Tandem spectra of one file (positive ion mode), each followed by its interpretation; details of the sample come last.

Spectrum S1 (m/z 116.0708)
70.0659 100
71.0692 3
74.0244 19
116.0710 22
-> [M+H]+ of C5H9NO2; probably Proline, O=C(O)C1CCCN1 or a near isomer. Confidence 0.78. tR 0.2 min.
Chance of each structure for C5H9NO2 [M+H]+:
  Proline, O=C(O)C1CCCN1, p=0.39
  none of these, p=0.61
Peaks:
  70.0659 C4H8N+ loss of CH2O2
  74.0244 C2H4NO2+ loss of C3H6
  116.0710 C5H10NO2+ precursor

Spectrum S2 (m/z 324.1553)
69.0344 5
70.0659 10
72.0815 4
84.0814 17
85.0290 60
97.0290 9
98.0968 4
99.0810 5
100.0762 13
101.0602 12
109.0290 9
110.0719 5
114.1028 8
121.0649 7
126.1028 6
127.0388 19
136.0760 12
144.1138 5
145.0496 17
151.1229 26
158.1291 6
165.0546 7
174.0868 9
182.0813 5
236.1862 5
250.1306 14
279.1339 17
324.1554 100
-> Likely formula C15H21N3O5 ([M+H]+, ion C15H22N3O5+). This scan alone may not settle the call. Confidence 0.92. tR 0.5 min.
Chance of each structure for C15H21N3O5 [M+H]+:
  Phe-Thr-Gly, CC(O)C(NC(=O)C(N)Cc1ccccc1)C(=O)NCC(=O)O, p=0.48
  none of these, p=0.52
Peaks:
  69.0344 C4H5O+
  70.0659 C4H8N+
  72.0815 C4H10N+
  84.0814 C5H10N+
  85.0290 C4H5O2+
  97.0290 C5H5O2+
  98.0968 C6H12N+
  99.0810 C6H11O+
  100.0762 C5H10NO+
  101.0602 C5H9O2+
  109.0290 C6H5O2+
  110.0719 C5H8N3+
  114.1028 C5H12N3+
  121.0649 C8H9O+
  126.1028 C6H12N3+ loss of C9H10O5
  127.0388 C6H7O3+ loss of C9H15N3O2
  136.0760 C8H10NO+ loss of C7H12N2O4
  144.1138 C6H14N3O+ loss of C9H8O4
  145.0496 C6H9O4+ loss of C9H13N3O
  151.1229 C9H15N2+ loss of C6H7NO5
  158.1291 C7H16N3O+ loss of C8H6O4
  165.0546 C9H9O3+ loss of C6H13N3O2
  174.0868 C6H12N3O3+ loss of C9H10O2
  182.0813 C9H12NO3+ loss of C6H10N2O2
  279.1339 C14H19N2O4+ loss of CH3NO
  324.1554 C15H22N3O5+ precursor

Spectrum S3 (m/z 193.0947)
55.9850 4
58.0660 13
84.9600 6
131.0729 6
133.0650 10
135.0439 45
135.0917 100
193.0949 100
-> Likely formula C8H14N2O2 ([M+Na]+, ion C8H14N2NaO2+). Another ion of the same compound would help confirm this. Confidence 0.75. tR 0.6 min.
Peaks:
  58.0660 C3H8N+ loss of C5H6NNaO2
  135.0917 C8H11N2+ loss of H3NaO2
  193.0949 C8H14N2NaO2+ precursor

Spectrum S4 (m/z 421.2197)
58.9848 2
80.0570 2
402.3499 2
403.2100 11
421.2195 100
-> Best ion formula, uncertain: C21H34NaO7+. Confidence 0.88. tR 1.8 min.
Peaks:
  403.2100 C21H32NaO6+ loss of H2O
  421.2195 C21H34NaO7+ precursor

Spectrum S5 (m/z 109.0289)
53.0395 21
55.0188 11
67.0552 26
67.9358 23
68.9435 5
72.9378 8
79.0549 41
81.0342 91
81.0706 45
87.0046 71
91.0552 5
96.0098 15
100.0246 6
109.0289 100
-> [M+H-H2O]+ of C6H6O3; best candidate, uncertain: 5-Hydroxymethyl-2-furancarboxaldehyde, O=Cc1ccc(CO)o1. tR 2.3 min.

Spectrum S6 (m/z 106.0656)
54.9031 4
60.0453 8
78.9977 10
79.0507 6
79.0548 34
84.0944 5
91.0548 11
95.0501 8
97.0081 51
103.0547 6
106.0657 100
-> Precursor loses HCN to 79.0548. Small ions: 91.0548 C7H7+, 79.0548 C6H7+. Possible markers: 91.0548 (benzyl or tropylium). tR 2.4 min.

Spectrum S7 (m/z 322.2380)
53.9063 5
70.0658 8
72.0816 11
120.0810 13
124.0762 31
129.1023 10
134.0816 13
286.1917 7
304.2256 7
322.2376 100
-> Likely formula C19H31NO3 ([M+H]+, ion C19H32NO3+). Confidence 0.85. tR 2.5 min.
Peaks:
  70.0658 C4H8N+
  72.0816 C4H10N+
  120.0810 C8H10N+
  124.0762 C7H10NO+ loss of C12H22O2
  134.0816 C5H12NO3+ loss of C14H20
  322.2376 C19H32NO3+ precursor

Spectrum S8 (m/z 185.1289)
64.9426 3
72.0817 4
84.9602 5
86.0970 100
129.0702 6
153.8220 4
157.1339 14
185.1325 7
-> Best ion formula, uncertain: C9H17N2O2+. This scan alone may not settle the call. Confidence 0.83. tR 2.8 min.
Peaks:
  72.0817 C4H10N+ loss of C5H7NO2
  86.0970 C5H12N+ loss of C4H5NO2
  157.1339 C8H17N2O+ loss of CO

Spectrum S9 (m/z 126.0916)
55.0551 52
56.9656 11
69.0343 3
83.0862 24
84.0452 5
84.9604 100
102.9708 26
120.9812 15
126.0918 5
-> The ion is C7H12NO+. Much of the strong signal is not assigned to this ion. tR 2.9 min.

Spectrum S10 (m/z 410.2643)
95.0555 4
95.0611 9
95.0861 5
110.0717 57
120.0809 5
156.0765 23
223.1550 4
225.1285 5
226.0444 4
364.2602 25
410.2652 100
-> Likely formula C21H35N3O5 ([M+H]+, ion C21H36N3O5+). Likely class: Carboxylic acids and derivatives. Confidence 0.89. tR 3.3 min.
Chance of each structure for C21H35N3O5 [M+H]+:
  O=C(O)CCCCCCCCCCCCCC(=O)NC(Cc1cnc[nH]1)C(=O)O (in silico), p=0.19
  none of these, p=0.81
Peaks:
  95.0611 C5H7N2+
  95.0861 C7H11+
  110.0717 C5H8N3+
  120.0809 C8H10N+
  156.0765 C6H10N3O2+
  223.1550 C10H23O5+ loss of C11H13N3
  225.1285 C16H17O+ loss of C5H19N3O4
  364.2602 C20H34N3O3+ loss of CH2O2
  410.2652 C21H36N3O5+ precursor

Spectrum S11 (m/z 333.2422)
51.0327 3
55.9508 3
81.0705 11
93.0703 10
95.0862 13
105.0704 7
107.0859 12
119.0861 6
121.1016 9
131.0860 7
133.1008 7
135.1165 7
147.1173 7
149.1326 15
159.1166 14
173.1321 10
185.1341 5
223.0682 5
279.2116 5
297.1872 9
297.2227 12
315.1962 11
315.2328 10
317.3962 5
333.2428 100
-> Likely formula C21H32O3 ([M+H]+, ion C21H33O3+). Likely class: Steroids and steroid derivatives. Confidence 0.88. tR 3.3 min.
Chance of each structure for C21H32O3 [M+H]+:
  CC12CCC3C(CCC4CC(O)CCC43C)C1CC=C2C(=O)CO (in silico), p=0.10
  Alfaxalone, CC(=O)C1CCC2C3CCC4CC(O)CCC4(C)C3C(=O)CC12C, p=0.07
  CC(=O)C1=CC(O)C2C3CCC4CC(O)CCC4(C)C3CCC12C, p=0.06
  CC(=O)C1CC2C3CCC4CC(O)CCC4(C)C3CCC2(C)C1=O, p=0.04
  CC(=O)C12OC1CC1C3CCC4CC(O)CCC4(C)C3CCC12C, p=0.03
  none of these, p=0.70
Peaks:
  81.0705 C6H9+
  93.0703 C7H9+
  95.0862 C7H11+
  105.0704 C8H9+
  107.0859 C8H11+
  119.0861 C9H11+
  121.1016 C9H13+
  131.0860 C10H11+
  133.1008 C10H13+
  135.1165 C10H15+ loss of C11H18O3
  147.1173 C11H15+ loss of C10H18O3
  149.1326 C11H17+ loss of C10H16O3
  159.1166 C12H15+ loss of C9H18O3
  173.1321 C13H17+ loss of C8H16O3
  279.2116 C21H27+ loss of 3 H2O
  297.2227 C21H29O+ loss of 2 H2O
  315.2328 C21H31O2+ loss of H2O
  333.2428 C21H33O3+ precursor

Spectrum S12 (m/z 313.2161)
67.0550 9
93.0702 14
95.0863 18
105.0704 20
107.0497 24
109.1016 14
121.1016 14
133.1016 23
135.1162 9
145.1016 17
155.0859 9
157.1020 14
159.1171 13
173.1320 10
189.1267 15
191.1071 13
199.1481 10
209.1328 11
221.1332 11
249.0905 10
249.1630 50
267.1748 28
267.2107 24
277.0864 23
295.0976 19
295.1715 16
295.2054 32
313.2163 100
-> The ion is C21H29O2+. Confidence 1.00. tR 3.5 min.
Chance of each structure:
  Alfadolone, CC12CC(=O)C3C(CCC4CC(O)CCC43C)C1CCC2C(=O)CO as [M+H-2H2O]+, p=0.08
  Bezisterim, C#CC1(O)CCC2C3C(O)C=C4CC(O)CCC4(C)C3CCC21C as [M+H-H2O]+, p=0.08
  Dehydroepiandrosterone acetate, CC(=O)OC1CCC2(C)C(=CCC3C4CCC(=O)C4(C)CCC32)C1 as [M+H-H2O]+, p=0.06
  11alpha,12alpha-Epoxy-5beta-pregnane-3,20-dione, CC(=O)C1CCC2C3CCC4CC(=O)CCC4(C)C3C3OC3C12C as [M+H-H2O]+, p=0.05
  CC12CCC3C(CCC4CC(CC(=O)O)=CCC43C)C1CCC2=O as [M+H-H2O]+, p=0.04
  none of these, p=0.69
Peaks:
  67.0550 C5H7+
  93.0702 C7H9+
  95.0863 C7H11+
  105.0704 C8H9+
  107.0497 C7H7O+
  109.1016 C8H13+
  121.1016 C9H13+ loss of C12H16O2
  133.1016 C10H13+ loss of C11H16O2
  135.1162 C10H15+ loss of C11H14O2
  145.1016 C11H13+ loss of C10H16O2
  155.0859 C12H11+ loss of C9H18O2
  157.1020 C12H13+ loss of C9H16O2
  159.1171 C12H15+ loss of C9H14O2
  173.1320 C13H17+ loss of C8H12O2
  191.1071 C12H15O2+ loss of C9H14
  199.1481 C15H19+ loss of C6H10O2
  209.1328 C16H17+ loss of C5H12O2
  267.1748 C19H23O+ loss of C2H6O
  267.2107 C20H27+ loss of CH2O2
  295.2054 C21H27O+ loss of H2O
  313.2163 C21H29O2+ precursor

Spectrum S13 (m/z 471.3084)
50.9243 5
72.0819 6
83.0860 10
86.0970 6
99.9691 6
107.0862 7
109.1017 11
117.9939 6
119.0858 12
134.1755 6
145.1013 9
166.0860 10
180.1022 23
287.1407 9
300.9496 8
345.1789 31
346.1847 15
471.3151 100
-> Small ions: 145.1013 C11H13+, 119.0858 C9H11+, 109.1017 C8H13+, 107.0862 C8H11+, 86.0970 C5H12N+, 83.0860 C6H11+. Possible markers: 86.0970 (leucine or isoleucine immonium). tR 3.7 min.

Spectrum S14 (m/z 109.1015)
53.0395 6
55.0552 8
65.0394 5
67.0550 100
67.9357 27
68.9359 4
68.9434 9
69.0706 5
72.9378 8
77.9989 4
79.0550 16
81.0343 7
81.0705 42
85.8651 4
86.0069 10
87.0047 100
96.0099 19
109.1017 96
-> The ion is C8H13+. Confidence 1.00. tR 3.8 min.
Peaks:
  53.0395 C4H5+ loss of C4H8
  55.0552 C4H7+ loss of C4H6
  65.0394 C5H5+ loss of C3H8
  67.0550 C5H7+ loss of C3H6
  69.0706 C5H9+ loss of C3H4
  79.0550 C6H7+ loss of C2H6
  81.0705 C6H9+ loss of C2H4
  109.1017 C8H13+ precursor

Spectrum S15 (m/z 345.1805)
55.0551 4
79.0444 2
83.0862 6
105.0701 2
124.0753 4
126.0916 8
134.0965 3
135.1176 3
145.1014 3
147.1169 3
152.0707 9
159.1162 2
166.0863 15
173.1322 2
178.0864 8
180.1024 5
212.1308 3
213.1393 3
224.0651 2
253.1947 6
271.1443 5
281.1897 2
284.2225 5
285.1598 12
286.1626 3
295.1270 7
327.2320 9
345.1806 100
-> Best ion formula, uncertain: C19H25N2O4+. The call may need more than this one scan. Confidence 0.70. tR 3.9 min.
Peaks:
  55.0551 C4H7+
  83.0862 C6H11+
  105.0701 C8H9+
  124.0753 C7H10NO+
  126.0916 C7H12NO+
  134.0965 C9H12N+
  135.1176 C10H15+
  145.1014 C11H13+
  147.1169 C11H15+ loss of C8H10N2O4
  152.0707 C8H10NO2+ loss of C11H15NO2
  159.1162 C12H15+ loss of C7H10N2O4
  166.0863 C9H12NO2+ loss of C10H13NO2
  173.1322 C13H17+ loss of C6H8N2O4
  178.0864 C10H12NO2+ loss of C9H13NO2
  180.1024 C10H14NO2+ loss of C9H11NO2
  212.1308 C14H16N2+•
  213.1393 C14H17N2+ loss of C5H8O4
  271.1443 C16H19N2O2+ loss of C3H6O2
  285.1598 C17H21N2O2+ loss of C2H4O2
  345.1806 C19H25N2O4+ precursor

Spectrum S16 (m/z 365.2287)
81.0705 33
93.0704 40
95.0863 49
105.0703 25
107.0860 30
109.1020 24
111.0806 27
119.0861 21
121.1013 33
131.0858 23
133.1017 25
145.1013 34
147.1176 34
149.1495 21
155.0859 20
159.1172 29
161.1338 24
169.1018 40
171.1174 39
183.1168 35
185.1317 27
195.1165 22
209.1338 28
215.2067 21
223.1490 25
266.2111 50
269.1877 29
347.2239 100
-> Small ions: 171.1174 C13H15+, 169.1018 C13H13+, 159.1172 C12H15+, 155.0859 C12H11+, 147.1176 C11H15+, 145.1013 C11H13+, 133.1017 C10H13+, 131.0858 C10H11+, 121.1013 C9H13+, 119.0861 C9H11+, 111.0806 C7H11O+, 109.1020 C8H13+, 107.0860 C8H11+, 105.0703 C8H9+, 95.0863 C7H11+, 93.0704 C7H9+, 81.0705 C6H9+. tR 4.2 min.

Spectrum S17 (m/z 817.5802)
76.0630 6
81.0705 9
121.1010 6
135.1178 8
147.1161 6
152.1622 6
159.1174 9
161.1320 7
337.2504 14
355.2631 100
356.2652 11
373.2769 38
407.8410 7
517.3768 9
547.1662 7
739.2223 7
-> [2M+H]+ of C24H40O5; probably cholic acid, CC(CCC(=O)O)C1CCC2C3C(O)CC4CC(O)CCC4(C)C3CC(O)C12C or a near isomer. Another ion of the same compound would help confirm this. Confidence 0.77. tR 4.4 min.
Peaks:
  81.0705 C6H9+
  121.1010 C9H13+
  135.1178 C10H15+
  159.1174 C12H15+
  161.1320 C12H17+
  355.2631 C24H35O2+

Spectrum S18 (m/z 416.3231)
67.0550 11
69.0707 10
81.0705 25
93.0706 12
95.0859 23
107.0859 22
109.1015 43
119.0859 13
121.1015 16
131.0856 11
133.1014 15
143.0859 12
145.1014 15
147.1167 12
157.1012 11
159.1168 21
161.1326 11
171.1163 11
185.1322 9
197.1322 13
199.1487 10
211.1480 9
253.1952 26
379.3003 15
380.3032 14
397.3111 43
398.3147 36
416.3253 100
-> Best ion formula, uncertain: C27H43O3+. The selected precursor is its M+1 isotope peak. Confidence 0.72. tR 4.5 min.

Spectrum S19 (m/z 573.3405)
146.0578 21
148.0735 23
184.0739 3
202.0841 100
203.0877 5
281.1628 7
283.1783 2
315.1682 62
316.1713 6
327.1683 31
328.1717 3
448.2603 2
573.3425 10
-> Candidate ion formulas, none certain: C32H46N4NaO4+ (96% of fragment height). tR 5.8 min.

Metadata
Source: Rattus norvegicus
MS platform: Q Exactive
Sample metadata: time: time point 3; method: C18 reverse phase, positive mode, Q Exactive; extract: methanol-water methanol-water (1:1); latitude and longitude as deposited: 42.06 N, 87.67 W; sleep: sleep deprivation; strain: Sprague Dawley; material: feces; treatment: prebiotic diet (GOS and polydextrose)
Study: ONR Primary - Stool and Plasma
